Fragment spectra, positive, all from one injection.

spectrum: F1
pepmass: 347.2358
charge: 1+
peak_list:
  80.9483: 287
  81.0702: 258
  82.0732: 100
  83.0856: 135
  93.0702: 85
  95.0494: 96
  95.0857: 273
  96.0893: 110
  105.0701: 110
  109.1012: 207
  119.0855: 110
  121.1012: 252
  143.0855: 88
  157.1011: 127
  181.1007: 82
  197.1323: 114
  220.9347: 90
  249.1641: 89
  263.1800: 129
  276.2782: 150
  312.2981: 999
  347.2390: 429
Small ions: 157.1011 C12H13+, 143.0855 C11H11+, 121.1012 C9H13+, 119.0855 C9H11+, 109.1012 C8H13+, 105.0701 C8H9+, 95.0857 C7H11+, 95.0494 C6H7O+, 93.0702 C7H9+, 83.0856 C6H11+, 81.0702 C6H9+. Retention 346 s.

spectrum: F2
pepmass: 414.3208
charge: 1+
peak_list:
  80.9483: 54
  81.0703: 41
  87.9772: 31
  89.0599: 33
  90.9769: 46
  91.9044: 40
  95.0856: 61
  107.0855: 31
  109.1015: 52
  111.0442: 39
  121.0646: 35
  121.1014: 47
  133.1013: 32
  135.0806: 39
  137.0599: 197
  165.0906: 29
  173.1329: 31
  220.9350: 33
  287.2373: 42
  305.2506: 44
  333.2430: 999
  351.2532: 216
Ion formula probably C23H44NO5+. Retention 353 s.
Peak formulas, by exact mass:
- 81.0703 C6H9+
- 95.0856 C7H11+
- 109.1015 C8H13+
- 121.1014 C9H13+
- 137.0599 C8H9O2+
- 287.2373 C20H31O+
- 333.2430 C21H33O3+ (loss of C2H11NO2)
- 351.2532 C21H35O4+ (loss of C2H9NO)

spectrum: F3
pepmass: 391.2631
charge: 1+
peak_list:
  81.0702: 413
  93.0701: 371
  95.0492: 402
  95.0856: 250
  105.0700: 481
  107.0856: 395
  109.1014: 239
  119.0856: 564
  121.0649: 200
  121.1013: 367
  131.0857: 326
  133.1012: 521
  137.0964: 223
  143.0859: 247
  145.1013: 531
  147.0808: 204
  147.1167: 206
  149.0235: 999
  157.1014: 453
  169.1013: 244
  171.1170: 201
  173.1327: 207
Ion formula probably C27H35O2+. A better scan would help confirm this. Retention 355 s.
Peak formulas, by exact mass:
- 81.0702 C6H9+
- 93.0701 C7H9+
- 95.0492 C6H7O+
- 95.0856 C7H11+
- 105.0700 C8H9+
- 107.0856 C8H11+
- 109.1014 C8H13+
- 119.0856 C9H11+
- 121.0649 C8H9O+
- 121.1013 C9H13+
- 131.0857 C10H11+
- 133.1012 C10H13+
- 137.0964 C9H13O+
- 143.0859 C11H11+
- 145.1013 C11H13+
- 147.0808 C10H11O+
- 147.1167 C11H15+
- 157.1014 C12H13+
- 169.1013 C13H13+
- 171.1170 C13H15+
- 173.1327 C13H17+

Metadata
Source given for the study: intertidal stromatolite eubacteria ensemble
Acquired on: Q Exactive
Preparation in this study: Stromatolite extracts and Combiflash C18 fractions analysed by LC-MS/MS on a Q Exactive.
Sample metadata: setting: intertidal pool
Project: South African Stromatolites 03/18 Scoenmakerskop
